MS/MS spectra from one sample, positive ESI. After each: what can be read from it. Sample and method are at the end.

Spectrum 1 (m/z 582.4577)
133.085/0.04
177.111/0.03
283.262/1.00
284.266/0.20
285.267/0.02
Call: Likely CCCCCCCCCCCCCCCC(=O)OCCOCCOCCOCCOCCOCCOCCO or a close isomer (C30H60O9, [M+NH4]+). Likely class: Fatty Acyls. Estimated probability 0.75. Elutes at 590 s.
Candidates for C30H60O9 [M+NH4]+, with the chance of each: CCCCCCCCCCCCCCCC(=O)OCCOCCOCCOCCOCCOCCOCCO, p=75% | other, p=25%

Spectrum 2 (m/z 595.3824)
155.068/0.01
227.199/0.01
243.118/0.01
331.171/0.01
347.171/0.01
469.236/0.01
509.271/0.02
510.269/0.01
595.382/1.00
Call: Ion formula probably C33H55O9+. This scan alone may not settle the call. Estimated probability 0.89. Elutes at 490 s.
Candidates for C33H54O9 [M+H]+, with the chance of each: CC(C)CCC(O)C(C)C1C(OC2OC(CO)C(O)C(O)C2O)CC2C3CC=C4CC(O)CCC4(C)C3CC(=O)C21C, p=11% | other, p=89%

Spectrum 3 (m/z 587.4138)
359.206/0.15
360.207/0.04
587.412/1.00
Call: Likely formula C30H60O9 ([M+Na]+, ion C30H60NaO9+). This ion alone may not settle the call. Estimated probability 0.77. Elutes at 578 s.

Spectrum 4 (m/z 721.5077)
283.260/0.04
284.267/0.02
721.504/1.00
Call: Ion formula probably C36H74NaO12+. This ion alone may not settle the call. Elutes at 554 s.

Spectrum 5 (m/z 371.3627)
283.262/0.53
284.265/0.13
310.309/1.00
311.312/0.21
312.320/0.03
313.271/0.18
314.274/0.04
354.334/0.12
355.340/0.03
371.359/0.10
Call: Mass differences fit NH3 to 354.334. Fragments: 354.334 C22H44NO2+, 310.309 C20H40NO+, 283.262 C18H35O2+. Likely formula C22H46N2O2 ([M+H]+, ion C22H47N2O2+). Estimated probability 0.97. Elutes at 488 s.
Candidates for C22H46N2O2 [M+H]+, with the chance of each: N-[2-(2-hydroxyethylamino)ethyl]octadecanamide, CCCCCCCCCCCCCCCCCC(=O)NCCNCCO, p=30% | N-(2-aminoethyl)-N-(2-hydroxyethyl)octadecanamide, CCCCCCCCCCCCCCCCCC(=O)N(CCN)CCO, p=3% | other, p=67%

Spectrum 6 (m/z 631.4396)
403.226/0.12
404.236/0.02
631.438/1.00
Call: [M+Na]+ of C32H64O10; a weak lead is CCCCCCCCCCCCCCCC(=O)OCCOCCOCCOCCOCCOCCOCCOCCO or something close to it. Likely class: Fatty Acyls. This ion alone may not settle the call. Estimated probability 0.69. Elutes at 575 s.

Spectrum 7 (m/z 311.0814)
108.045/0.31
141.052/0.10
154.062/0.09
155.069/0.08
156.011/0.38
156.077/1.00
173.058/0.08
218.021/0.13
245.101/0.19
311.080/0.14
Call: Assigned ions: 156.077 C6H10N3O2+, 156.011 C6H6NO2S+. [M+H]+ of C12H14N4O4S, probably Sulfadimethoxine, COc1cc(NS(=O)(=O)c2ccc(N)cc2)nc(OC)n1. Likely class: Benzene and substituted derivatives. Estimated probability 0.78. Elutes at 262 s.
Candidates for C12H14N4O4S [M+H]+, with the chance of each: Sulfadimethoxine, COc1cc(NS(=O)(=O)c2ccc(N)cc2)nc(OC)n1, p=78% | sulphamoprine, COc1cc(OC)nc(NS(=O)(=O)c2ccc(N)cc2)n1, p=9% | Sulfadoxine, COc1ncnc(NS(=O)(=O)c2ccc(N)cc2)c1OC, p=5% | other, p=8%

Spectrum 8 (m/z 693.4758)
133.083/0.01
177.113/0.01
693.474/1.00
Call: Likely formula C34H70O12 ([M+Na]+, ion C34H70NaO12+). Likely class: Organooxygen compounds. This ion alone may not settle the call. Estimated probability 0.82. Elutes at 500 s.

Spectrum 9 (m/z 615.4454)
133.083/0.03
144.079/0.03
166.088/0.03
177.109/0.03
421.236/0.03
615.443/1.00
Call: Ion formula probably C32H64NaO9+. This ion alone may not settle the call. Elutes at 641 s.

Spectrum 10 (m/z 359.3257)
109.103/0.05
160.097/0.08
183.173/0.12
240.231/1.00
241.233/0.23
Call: Main product ions: 240.231 C15H30NO+, 183.173 C12H23O+, 160.097 C7H14NO3+. Likely CCCCCCCCCCCC(=O)NCCC[N+](C)(C)CC(O)CO or a close isomer (C20H43N2O3, [M]+). Likely class: Fatty Acyls. Estimated probability 0.72. Elutes at 346 s.
Candidates for C20H43N2O3 [M]+, with the chance of each: CCCCCCCCCCCC(=O)NCCC[N+](C)(C)CC(O)CO, p=72% | other, p=28%

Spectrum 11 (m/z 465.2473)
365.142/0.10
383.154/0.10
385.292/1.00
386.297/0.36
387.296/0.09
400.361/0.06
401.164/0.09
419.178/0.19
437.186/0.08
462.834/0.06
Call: Mass differences fit SO3 to 385.292. [M+Na]+ of C20H42O8S; a weak lead is CCCCCCCCCCCCOCCOCCOCCOCCOS(=O)(=O)O or something close to it. Estimated probability 0.66. Elutes at 460 s.
Candidates for C20H42O8S [M+Na]+, with the chance of each: CCCCCCCCCCCCOCCOCCOCCOCCOS(=O)(=O)O, p=66% | other, p=34%

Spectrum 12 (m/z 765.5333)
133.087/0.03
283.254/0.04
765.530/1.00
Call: Ion formula probably C38H78NaO13+. This ion alone may not settle the call. Elutes at 553 s.

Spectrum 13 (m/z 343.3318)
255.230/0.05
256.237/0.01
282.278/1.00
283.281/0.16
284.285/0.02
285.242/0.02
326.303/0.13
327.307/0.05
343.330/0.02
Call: Mass differences fit NH3 to 326.303. Fragment formulas: 326.303 C20H40NO2+, 282.278 C18H36NO+. Likely formula C20H42N2O2 ([M+H]+, ion C20H43N2O2+). Estimated probability 0.99. Elutes at 441 s.
Candidates for C20H42N2O2 [M+H]+, with the chance of each: N-[2-(2-hydroxyethylamino)ethyl]hexadecanamide, CCCCCCCCCCCCCCCC(=O)NCCNCCO, p=30% | CCCCCCCCCCCCCCCC(=O)N(CCN)CCO (in silico), p=9% | other, p=61%

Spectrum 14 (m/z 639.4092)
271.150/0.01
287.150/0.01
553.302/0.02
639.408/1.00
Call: Assigned ions: 553.302 C29H45O10+, 287.150 C14H23O6+, 271.150 C21H19+. Ion formula probably C35H59O10+. Estimated probability 0.70. Elutes at 487 s.
Candidates for C35H58O10 [M+H]+, with the chance of each: CCCCCCC1C(=O)OC(C)C(O)C=CC=CC=CC=CC=C(C)C(O)CC(O)CC(O)CC(O)CC(O)CC(O)CC1O, p=16% | other, p=84%

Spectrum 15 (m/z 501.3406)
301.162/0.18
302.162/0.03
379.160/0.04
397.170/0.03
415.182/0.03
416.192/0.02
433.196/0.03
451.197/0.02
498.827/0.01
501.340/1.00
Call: Likely formula C25H50O8 ([M+Na]+, ion C25H50NaO8+). Elutes at 509 s.

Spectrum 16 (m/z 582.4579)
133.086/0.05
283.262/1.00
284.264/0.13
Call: Assigned ions: 283.262 C18H35O2+, 133.086 C6H13O3+. Likely CCCCCCCCCCCCCCCC(=O)OCCOCCOCCOCCOCCOCCOCCO or a close isomer (C30H60O9, [M+NH4]+). Likely class: Fatty Acyls. Estimated probability 0.74. Elutes at 591 s.
Candidates for C30H60O9 [M+NH4]+, with the chance of each: CCCCCCCCCCCCCCCC(=O)OCCOCCOCCOCCOCCOCCOCCO, p=74% | other, p=26%

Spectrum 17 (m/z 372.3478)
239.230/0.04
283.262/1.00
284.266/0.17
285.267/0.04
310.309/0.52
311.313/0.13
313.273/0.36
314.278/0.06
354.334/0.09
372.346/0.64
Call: Mass differences fit C3H9N to 313.273. Fragments: 354.334 C22H44NO2+, 313.273 C19H37O3+, 310.309 C20H40NO+, 283.262 C18H35O2+. Likely formula C22H45NO3 ([M+H]+, ion C22H46NO3+). Estimated probability 0.80. Elutes at 489 s.
Candidates for C22H46NO3 [M]+, with the chance of each: 2-hexadecanoyloxyethyl-(2-hydroxyethyl)-dimethylazanium, CCCCCCCCCCCCCCCC(=O)OCC[N+](C)(C)CCO, p=11% | other, p=89%

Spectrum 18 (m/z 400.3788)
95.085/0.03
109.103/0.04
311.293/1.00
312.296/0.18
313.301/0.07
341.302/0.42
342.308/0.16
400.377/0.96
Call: Mass differences fit C3H9N to 341.302. Fragment formulas: 341.302 C21H41O3+, 311.293 C20H39O2+. Likely formula C24H50NO3 ([M]+, ion C24H50NO3+). Estimated probability 0.81. Elutes at 535 s.

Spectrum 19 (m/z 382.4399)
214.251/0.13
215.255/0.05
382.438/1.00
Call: [M]+ of C26H56N; a weak lead is Didodecyl-dimethylammonium, CCCCCCCCCCCC[N+](C)(C)CCCCCCCCCCCC or something close to it. Estimated probability 0.53. Elutes at 607 s.
Candidates for C26H56N [M]+, with the chance of each: Didodecyl-dimethylammonium, CCCCCCCCCCCC[N+](C)(C)CCCCCCCCCCCC, p=46% | other, p=54%

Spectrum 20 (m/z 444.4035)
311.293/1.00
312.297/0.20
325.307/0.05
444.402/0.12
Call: Fragments: 325.307 C21H41O2+, 311.293 C20H39O2+. Ion formula probably C26H54NO4+. Estimated probability 0.68. Elutes at 553 s.
Candidates for C26H54NO4 [M]+, with the chance of each: CCCCCCCCCCCCCCCCCC(=O)OCC[N+](C)(C)CCOCCO (in silico), p=11% | other, p=89%

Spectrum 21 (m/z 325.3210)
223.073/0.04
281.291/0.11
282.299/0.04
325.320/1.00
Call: Ion formula probably C20H41N2O+. This scan alone may not settle the call. Elutes at 456 s.

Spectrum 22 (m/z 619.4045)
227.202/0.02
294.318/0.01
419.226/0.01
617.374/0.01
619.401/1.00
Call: Main product ions: 419.226 C18H36NaO9+, 227.202 C14H27O2+. Likely CCCCCCCCCCCC(=O)OCCOCCOCCOCCOCCOCCOCCOCCOCCO or a close isomer (C30H60O11, [M+Na]+). Estimated probability 0.78. Elutes at 481 s.
Candidates for C30H60O11 [M+Na]+, with the chance of each: CCCCCCCCCCCC(=O)OCCOCCOCCOCCOCCOCCOCCOCCOCCO, p=78% | other, p=22%

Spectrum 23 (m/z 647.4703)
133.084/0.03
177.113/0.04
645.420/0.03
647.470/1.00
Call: Composition C33H68NaO10+; not identified further. This ion alone may not settle the call. Elutes at 585 s.

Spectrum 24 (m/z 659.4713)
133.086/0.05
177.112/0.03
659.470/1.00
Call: Likely formula C34H68O10 ([M+Na]+, ion C34H68NaO10+). This scan alone may not settle the call. Estimated probability 0.82. Elutes at 637 s.
Candidates for C34H68O10 [M+Na]+, with the chance of each: CCCCCCCCCCCCCCCCCC(=O)OCCOCCOCCOCCOCCOCCOCCOCCO, p=39% | CC(C)CCCCCCCCCCCCCCC(=O)OCCOCCOCCOCCOCCOCCOCCOCCO, p=9% | other, p=52%

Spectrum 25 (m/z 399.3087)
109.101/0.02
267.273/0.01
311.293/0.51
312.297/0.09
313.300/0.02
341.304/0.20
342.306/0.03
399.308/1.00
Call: Ion formula probably C21H44NaO5+. This ion alone may not settle the call. Estimated probability 0.71. Elutes at 537 s.

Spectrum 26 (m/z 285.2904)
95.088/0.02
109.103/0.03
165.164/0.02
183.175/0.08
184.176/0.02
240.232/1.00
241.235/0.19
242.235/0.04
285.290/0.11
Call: Mass differences fit C2H7N to 240.232. Main product ions: 240.232 C15H30NO+, 183.175 C12H23O+. Likely N-[3-(Dimethylamino)propyl]dodecanamide, CCCCCCCCCCCC(=O)NCCCN(C)C or a close isomer (C17H36N2O, [M+H]+). Likely class: Fatty Acyls. Estimated probability 0.90. Elutes at 360 s.
Candidates for C17H36N2O [M+H]+, with the chance of each: N-[3-(Dimethylamino)propyl]dodecanamide, CCCCCCCCCCCC(=O)NCCCN(C)C, p=90% | other, p=10%

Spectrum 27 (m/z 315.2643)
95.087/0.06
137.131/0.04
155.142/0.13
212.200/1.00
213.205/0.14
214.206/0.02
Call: Fragments: 212.200 C13H26NO+, 155.142 C10H19O+, 95.087 C7H11+. [M+H]+ of C17H34N2O3; best candidate, uncertain: 2-[3-(decanoylamino)propyl-dimethylazaniumyl]acetate, CCCCCCCCCC(=O)NCCC[N+](C)(C)CC(=O)[O-]. Estimated probability 0.54. Elutes at 306 s.
Candidates for C17H34N2O3 [M+H]+, with the chance of each: 2-[3-(decanoylamino)propyl-dimethylazaniumyl]acetate, CCCCCCCCCC(=O)NCCC[N+](C)(C)CC(=O)[O-], p=54% | other, p=46%

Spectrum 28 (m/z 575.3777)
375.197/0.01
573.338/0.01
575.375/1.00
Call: Likely formula C28H56O10 ([M+Na]+, ion C28H56NaO10+). This ion alone may not settle the call. Estimated probability 0.92. Elutes at 481 s.

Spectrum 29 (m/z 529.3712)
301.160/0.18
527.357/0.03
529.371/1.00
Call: Ion formula probably C29H53O8+. This scan alone may not settle the call. Elutes at 564 s.

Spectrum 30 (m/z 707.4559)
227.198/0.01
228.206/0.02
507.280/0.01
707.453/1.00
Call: [M+Na]+ of C34H68O13; a weak lead is CCCCCCCCCCCC(=O)OCCOCCOCCOCCOCCOCCOCCOCCOCCOCCOCCO or something close to it. This scan alone may not settle the call. Estimated probability 0.65. Elutes at 478 s.
Candidates for C34H68O13 [M+Na]+, with the chance of each: CCCCCCCCCCCC(=O)OCCOCCOCCOCCOCCOCCOCCOCCOCCOCCOCCO, p=65% | other, p=35%

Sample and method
Study organism: Homo sapiens
MS platform: maXis
Preparation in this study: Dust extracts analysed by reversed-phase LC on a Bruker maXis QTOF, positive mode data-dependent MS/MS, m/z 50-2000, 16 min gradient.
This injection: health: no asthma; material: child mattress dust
Data set: Mattress Dust
Repository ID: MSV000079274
